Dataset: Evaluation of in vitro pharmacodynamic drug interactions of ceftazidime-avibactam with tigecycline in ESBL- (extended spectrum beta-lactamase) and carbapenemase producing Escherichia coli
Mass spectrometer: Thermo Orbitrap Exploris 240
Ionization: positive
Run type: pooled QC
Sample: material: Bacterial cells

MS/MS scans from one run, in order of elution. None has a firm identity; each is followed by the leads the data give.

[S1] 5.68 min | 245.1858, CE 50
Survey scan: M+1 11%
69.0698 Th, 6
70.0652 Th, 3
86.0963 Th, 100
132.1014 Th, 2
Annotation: [M+H]+ of C12H24N2O3; a weak lead is H-Leu-Ile-OH, CCC(C)C(NC(=O)C(N)CC(C)C)C(=O)O or something close to it. Class: Carboxylic acids and derivatives.
Fragment ions: m/z 69.0698 C5H9+; m/z 86.0963 C5H12N+

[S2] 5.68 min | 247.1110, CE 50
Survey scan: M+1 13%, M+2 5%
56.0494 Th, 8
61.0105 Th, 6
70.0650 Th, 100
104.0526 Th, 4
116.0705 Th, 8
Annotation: [M+H]+ of C10H18N2O3S; probably Methionylproline, CSCCC(N)C(=O)N1CCCC1C(=O)O or a near isomer. Class: Carboxylic acids and derivatives.
Fragment ions: m/z 56.0494 C3H6N+; m/z 61.0105 C2H5S+; m/z 70.0650 C4H8N+; m/z 116.0705 C5H10NO2+
Candidates for C10H18N2O3S [M+H]+, with the chance of each: Methionylproline, CSCCC(N)C(=O)N1CCCC1C(=O)O, p=73%; Prolyl-Methionine, CSCCC(NC(=O)C1CCCN1)C(=O)O, p=4%; none of these, p=23%

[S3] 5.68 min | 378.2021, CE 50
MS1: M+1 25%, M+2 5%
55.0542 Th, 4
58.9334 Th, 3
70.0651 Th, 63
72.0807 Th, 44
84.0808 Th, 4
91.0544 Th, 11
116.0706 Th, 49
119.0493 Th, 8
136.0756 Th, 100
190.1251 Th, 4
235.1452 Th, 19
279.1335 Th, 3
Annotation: [M+H]+ of C19H27N3O5; a weak lead is Tyr-Val-Pro, CC(C)C(NC(=O)C(N)Cc1ccc(O)cc1)C(=O)N1CCCC1C(=O)O or something close to it. Class: Carboxylic acids and derivatives.
Fragment ions: m/z 70.0651 C4H8N+; m/z 72.0807 C4H10N+; m/z 84.0808 C5H10N+; m/z 91.0544 C7H7+; m/z 116.0706 C5H10NO2+; m/z 119.0493 C8H7O+; m/z 136.0756 C8H10NO+
Candidates for C19H27N3O5 [M+H]+, with the chance of each: Val-Tyr-Pro, CC(C)C(N)C(=O)NC(Cc1ccc(O)cc1)C(=O)N1CCCC1C(=O)O, p=27%; Tyr-Val-Pro, CC(C)C(NC(=O)C(N)Cc1ccc(O)cc1)C(=O)N1CCCC1C(=O)O, p=20%; none of these, p=53%

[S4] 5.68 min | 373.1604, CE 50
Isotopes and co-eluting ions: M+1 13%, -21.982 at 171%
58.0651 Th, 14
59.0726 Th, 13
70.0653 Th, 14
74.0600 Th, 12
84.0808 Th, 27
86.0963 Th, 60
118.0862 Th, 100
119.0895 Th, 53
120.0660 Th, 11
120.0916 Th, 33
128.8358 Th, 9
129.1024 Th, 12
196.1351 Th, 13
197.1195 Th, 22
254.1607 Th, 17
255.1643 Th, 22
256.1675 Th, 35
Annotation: Low-mass fragments fit 129.1024 C6H13N2O+, 118.0862 C5H12NO2+, 86.0963 C5H12N+, 84.0808 C5H10N+, 74.0600 C3H8NO+, 70.0653 C4H8N+, 58.0651 C3H8N+. No confident formula. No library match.

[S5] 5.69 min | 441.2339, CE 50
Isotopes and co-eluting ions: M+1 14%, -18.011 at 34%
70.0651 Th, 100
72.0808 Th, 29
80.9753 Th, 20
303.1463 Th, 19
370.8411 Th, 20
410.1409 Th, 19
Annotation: Likely formula C20H32N4O7 ([M+H]+, ion C20H33N4O7+). A better scan would help confirm this.
Fragment ions: m/z 70.0651 C4H8N+; m/z 72.0808 C4H10N+; m/z 303.1463 C17H21NO4+•

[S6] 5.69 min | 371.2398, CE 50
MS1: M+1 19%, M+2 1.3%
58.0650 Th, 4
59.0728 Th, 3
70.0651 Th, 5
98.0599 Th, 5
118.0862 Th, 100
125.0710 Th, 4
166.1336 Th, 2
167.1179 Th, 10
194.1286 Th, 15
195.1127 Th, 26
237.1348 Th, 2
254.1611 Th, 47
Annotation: Candidate ion formulas, none certain: C16H31N6O4+ 0.60. Top candidate: [M+H]+ of C16H30N6O4. Under C16H31N6O4+: fragments: 254.1611 C11H20N5O2+, 195.1127 C10H15N2O2+, 194.1286 C10H16N3O+, 167.1179 C9H15N2O+, 125.0710 C6H9N2O+, 118.0862 C5H12NO2+, 98.0599 C5H8NO+, 70.0651 C4H8N+. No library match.

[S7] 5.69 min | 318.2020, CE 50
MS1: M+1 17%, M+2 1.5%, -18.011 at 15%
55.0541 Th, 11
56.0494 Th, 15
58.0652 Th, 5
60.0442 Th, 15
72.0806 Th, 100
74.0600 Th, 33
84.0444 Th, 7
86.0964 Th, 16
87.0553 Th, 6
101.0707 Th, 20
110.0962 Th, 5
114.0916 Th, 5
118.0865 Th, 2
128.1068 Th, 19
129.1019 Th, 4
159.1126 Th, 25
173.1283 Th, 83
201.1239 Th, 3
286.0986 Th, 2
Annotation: [M+H]+ of C14H27N3O5; a weak lead is Thr-Val-Val, CC(C)C(NC(=O)C(NC(=O)C(N)C(C)O)C(C)C)C(=O)O or something close to it. Class: Polypeptides.
Fragment ions: m/z 55.0541 C4H7+; m/z 56.0494 C3H6N+; m/z 58.0652 C3H8N+; m/z 60.0442 C2H6NO+; m/z 72.0806 C4H10N+; m/z 74.0600 C3H8NO+; m/z 84.0444 C4H6NO+; m/z 86.0964 C5H12N+; m/z 87.0553 C3H7N2O+; m/z 101.0707 C4H9N2O+; m/z 110.0962 C7H12N+; m/z 114.0916 C6H12NO+; m/z 128.1068 C7H14NO+; m/z 129.1019 C6H13N2O+; m/z 159.1126 C7H15N2O2+; m/z 173.1283 C8H17N2O2+
Candidates for C14H27N3O5 [M+H]+, with the chance of each: Thr-Val-Val, CC(C)C(NC(=O)C(NC(=O)C(N)C(C)O)C(C)C)C(=O)O, p=58%; none of these, p=42%

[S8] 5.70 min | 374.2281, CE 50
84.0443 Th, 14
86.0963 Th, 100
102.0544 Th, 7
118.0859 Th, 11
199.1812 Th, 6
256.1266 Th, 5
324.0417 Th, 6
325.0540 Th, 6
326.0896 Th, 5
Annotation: Ion formula probably C17H32N3O6+.
Fragment ions: m/z 84.0443 C4H6NO+; m/z 86.0963 C5H12N+; m/z 102.0544 C4H8NO2+; m/z 118.0859 C5H12NO2+; m/z 199.1812 C11H23N2O+
Candidates for C17H31N3O6 [M+H]+, with the chance of each: Leu-Leu-Glu, CC(C)CC(N)C(=O)NC(CC(C)C)C(=O)NC(CCC(=O)O)C(=O)O, p=8%; Ile-Ile-Glu, CCC(C)C(N)C(=O)NC(C(=O)NC(CCC(=O)O)C(=O)O)C(C)CC, p=4%; Ile-Glu-Ile, CCC(C)C(N)C(=O)NC(CCC(=O)O)C(=O)NC(C(=O)O)C(C)CC, p=4%; Leu-Glu-Ile, CCC(C)C(NC(=O)C(CCC(=O)O)NC(=O)C(N)CC(C)C)C(=O)O, p=4%; none of these, p=80%

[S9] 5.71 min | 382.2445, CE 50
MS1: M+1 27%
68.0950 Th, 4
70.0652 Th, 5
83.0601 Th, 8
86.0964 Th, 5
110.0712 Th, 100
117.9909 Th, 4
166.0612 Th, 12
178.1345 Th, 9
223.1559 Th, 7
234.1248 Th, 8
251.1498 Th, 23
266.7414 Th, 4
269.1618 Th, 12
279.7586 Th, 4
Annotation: [M+H]+ of C18H31N5O4; a weak lead is CCC(C)C(N)C(=O)NC(Cc1cnc[nH]1)C(=O)NC(CC(C)C)C(=O)O or something close to it.
Fragment ions: m/z 70.0652 C4H8N+; m/z 83.0601 C4H7N2+; m/z 86.0964 C5H12N+; m/z 110.0712 C5H8N3+; m/z 166.0612 C7H8N3O2+; m/z 178.1345 C10H16N3+; m/z 223.1559 C11H19N4O+; m/z 251.1498 C12H19N4O2+; m/z 269.1618 C14H23NO4+•
Candidates for C18H31N5O4 [M+H]+, with the chance of each: CC(C)CC(N)C(=O)NC(Cc1cnc[nH]1)C(=O)NC(CC(C)C)C(=O)O, p=15%; CCC(C)C(NC(=O)C(Cc1cnc[nH]1)NC(=O)C(N)CC(C)C)C(=O)O, p=9%; CCC(C)C(N)C(=O)NC(Cc1cnc[nH]1)C(=O)NC(CC(C)C)C(=O)O, p=5%; CCC(C)C(N)C(=O)NC(Cc1cnc[nH]1)C(=O)NC(C(=O)O)C(C)CC, p=4%; none of these, p=67%

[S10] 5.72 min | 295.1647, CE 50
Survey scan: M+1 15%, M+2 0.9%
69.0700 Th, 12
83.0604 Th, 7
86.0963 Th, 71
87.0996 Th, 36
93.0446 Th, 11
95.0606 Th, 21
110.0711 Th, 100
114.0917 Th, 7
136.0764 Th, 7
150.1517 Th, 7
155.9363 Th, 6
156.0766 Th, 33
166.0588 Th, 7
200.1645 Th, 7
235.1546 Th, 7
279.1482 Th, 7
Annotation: Ion formula probably C15H23N2O4+.

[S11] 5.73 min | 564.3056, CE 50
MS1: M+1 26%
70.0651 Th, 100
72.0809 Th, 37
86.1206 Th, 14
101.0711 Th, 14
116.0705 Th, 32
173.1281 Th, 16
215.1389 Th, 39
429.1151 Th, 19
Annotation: Low-mass fragments fit 173.1281 C8H17N2O2+, 116.0705 C5H10NO2+, 101.0711 C4H9N2O+, 72.0809 C4H10N+, 70.0651 C4H8N+. Candidate ion formulas, none certain: C32H42N3O6+ 0.37. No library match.

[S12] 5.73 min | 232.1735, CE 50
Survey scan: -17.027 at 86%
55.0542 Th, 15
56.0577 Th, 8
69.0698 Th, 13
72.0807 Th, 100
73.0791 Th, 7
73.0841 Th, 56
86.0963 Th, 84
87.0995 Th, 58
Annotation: [M+H]+ of C11H22N2O3; a weak lead is ValylIsoleucine, CCC(C)C(NC(=O)C(N)C(C)C)C(=O)O or something close to it. What was isolated is the M+1 isotope of that ion.

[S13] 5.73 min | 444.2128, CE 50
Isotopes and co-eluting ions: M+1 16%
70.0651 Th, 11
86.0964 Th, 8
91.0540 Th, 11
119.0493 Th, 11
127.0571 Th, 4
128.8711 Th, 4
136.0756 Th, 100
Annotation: [M+H]+ of C23H29N3O6; probably Tyr-Tyr-Val, CC(C)C(NC(=O)C(Cc1ccc(O)cc1)NC(=O)C(N)Cc1ccc(O)cc1)C(=O)O or a near isomer. Class: Carboxylic acids and derivatives.
Fragment ions: m/z 70.0651 C4H8N+; m/z 86.0964 C5H12N+; m/z 91.0540 C7H7+; m/z 119.0493 C8H7O+; m/z 136.0756 C8H10NO+
Candidates for C23H29N3O6 [M+H]+, with the chance of each: Tyr-Tyr-Val, CC(C)C(NC(=O)C(Cc1ccc(O)cc1)NC(=O)C(N)Cc1ccc(O)cc1)C(=O)O, p=71%; none of these, p=29%

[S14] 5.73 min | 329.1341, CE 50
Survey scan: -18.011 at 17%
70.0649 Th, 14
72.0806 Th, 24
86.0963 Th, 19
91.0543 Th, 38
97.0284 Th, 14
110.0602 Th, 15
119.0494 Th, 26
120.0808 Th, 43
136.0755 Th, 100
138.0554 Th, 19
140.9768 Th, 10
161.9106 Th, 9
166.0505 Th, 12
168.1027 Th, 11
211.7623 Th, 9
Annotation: Candidate ion formulas, none certain: C14H21N2O7+ 0.72. Top candidate: [M+H]+ of C14H20N2O7. Under C14H21N2O7+: fragments: 168.1027 C9H14NO2+, 166.0505 C8H8NO3+, 138.0554 C7H8NO2+, 136.0755 C8H10NO+, 120.0808 C8H10N+, 119.0494 C8H7O+, 110.0602 C6H8NO+, 97.0284 C5H5O2+, 91.0543 C7H7+, 86.0963 C5H12N+, 72.0806 C4H10N+, 70.0649 C4H8N+. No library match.

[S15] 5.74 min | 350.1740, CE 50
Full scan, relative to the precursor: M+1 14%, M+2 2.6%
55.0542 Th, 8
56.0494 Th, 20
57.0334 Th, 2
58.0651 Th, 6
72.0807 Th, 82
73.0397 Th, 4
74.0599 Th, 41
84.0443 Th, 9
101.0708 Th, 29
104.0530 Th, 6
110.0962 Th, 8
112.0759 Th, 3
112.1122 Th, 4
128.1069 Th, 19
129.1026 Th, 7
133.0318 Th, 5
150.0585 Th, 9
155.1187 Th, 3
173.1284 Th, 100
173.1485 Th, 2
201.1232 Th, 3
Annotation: [M+H]+ of C14H27N3O5S; a weak lead is Thr-Val-Met, CSCCC(NC(=O)C(NC(=O)C(N)C(C)O)C(C)C)C(=O)O or something close to it. Class: Carboxylic acids and derivatives.
Fragment ions: m/z 55.0542 C4H7+; m/z 56.0494 C3H6N+; m/z 58.0651 C3H8N+; m/z 72.0807 C4H10N+; m/z 74.0599 C3H8NO+; m/z 84.0443 C4H6NO+; m/z 101.0708 C4H9N2O+; m/z 104.0530 C4H10NS+; m/z 110.0962 C7H12N+; m/z 112.1122 C7H14N+; m/z 128.1069 C7H14NO+; m/z 129.1026 C6H13N2O+; m/z 133.0318 C5H9O2S+; m/z 150.0585 C5H12NO2S+; m/z 173.1284 C8H17N2O2+
Candidates for C14H27N3O5S [M+H]+, with the chance of each: Thr-Val-Met, CSCCC(NC(=O)C(NC(=O)C(N)C(C)O)C(C)C)C(=O)O, p=68%; Val-Thr-Met, CSCCC(NC(=O)C(NC(=O)C(N)C(C)C)C(C)O)C(=O)O, p=5%; none of these, p=27%

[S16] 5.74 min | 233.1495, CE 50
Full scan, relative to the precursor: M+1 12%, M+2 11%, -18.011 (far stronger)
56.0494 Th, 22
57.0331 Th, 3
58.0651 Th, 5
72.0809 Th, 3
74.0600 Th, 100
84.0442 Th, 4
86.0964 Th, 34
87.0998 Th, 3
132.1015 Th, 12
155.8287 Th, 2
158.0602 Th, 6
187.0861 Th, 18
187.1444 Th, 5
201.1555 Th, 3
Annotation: Likely formula C10H20N2O4 ([M+H]+, ion C10H21N2O4+). Class: Carboxylic acids and derivatives.
Fragment ions: m/z 56.0494 C3H6N+; m/z 58.0651 C3H8N+; m/z 74.0600 C3H8NO+; m/z 86.0964 C5H12N+; m/z 132.1015 C6H14NO2+; m/z 187.1444 C9H19N2O2+ (loss of CH2O2)
Candidates for C10H20N2O4 [M+H]+, with the chance of each: Threonylleucine, CC(C)CC(NC(=O)C(N)C(C)O)C(=O)O, p=30%; Thr-Ile, CCC(C)C(NC(=O)C(N)C(C)O)C(=O)O, p=10%; none of these, p=60%

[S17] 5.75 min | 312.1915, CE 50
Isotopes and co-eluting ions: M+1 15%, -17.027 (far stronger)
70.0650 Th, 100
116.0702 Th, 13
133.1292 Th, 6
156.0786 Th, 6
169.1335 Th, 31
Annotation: [M+H]+ of C15H25N3O4; a weak lead is Pro-Val-Pro, CC(C)C(NC(=O)C1CCCN1)C(=O)N1CCCC1C(=O)O or something close to it. Class: Carboxylic acids and derivatives.
Fragment ions: m/z 70.0650 C4H8N+; m/z 116.0702 C5H10NO2+; m/z 169.1335 C9H17N2O+
Candidates for C15H25N3O4 [M+H]+, with the chance of each: Pro-Val-Pro, CC(C)C(NC(=O)C1CCCN1)C(=O)N1CCCC1C(=O)O, p=64%; Val-pro-pro, CC(C)C(N)C(=O)N1CCCC1C(=O)N1CCCC1C(=O)O, p=6%; none of these, p=30%

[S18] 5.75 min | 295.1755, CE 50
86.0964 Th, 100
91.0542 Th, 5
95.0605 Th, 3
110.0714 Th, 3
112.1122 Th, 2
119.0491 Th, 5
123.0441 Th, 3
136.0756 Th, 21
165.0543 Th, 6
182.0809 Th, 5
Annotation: Low-mass fragments fit 136.0756 C8H10NO+, 91.0542 C7H7+, 86.0964 C5H12N+. Candidate ion formulas, none certain: C14H23N4O3+ 0.16. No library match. The spectrum may be mixed.

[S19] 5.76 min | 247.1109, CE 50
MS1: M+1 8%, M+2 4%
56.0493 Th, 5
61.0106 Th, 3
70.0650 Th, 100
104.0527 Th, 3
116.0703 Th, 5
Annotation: [M+H]+ of C10H18N2O3S; probably Methionylproline, CSCCC(N)C(=O)N1CCCC1C(=O)O or a near isomer. Class: Carboxylic acids and derivatives.
Fragment ions: m/z 56.0493 C3H6N+; m/z 70.0650 C4H8N+; m/z 116.0703 C5H10NO2+
Candidates for C10H18N2O3S [M+H]+, with the chance of each: Methionylproline, CSCCC(N)C(=O)N1CCCC1C(=O)O, p=73%; Prolyl-Methionine, CSCCC(NC(=O)C1CCCN1)C(=O)O, p=4%; none of these, p=23%
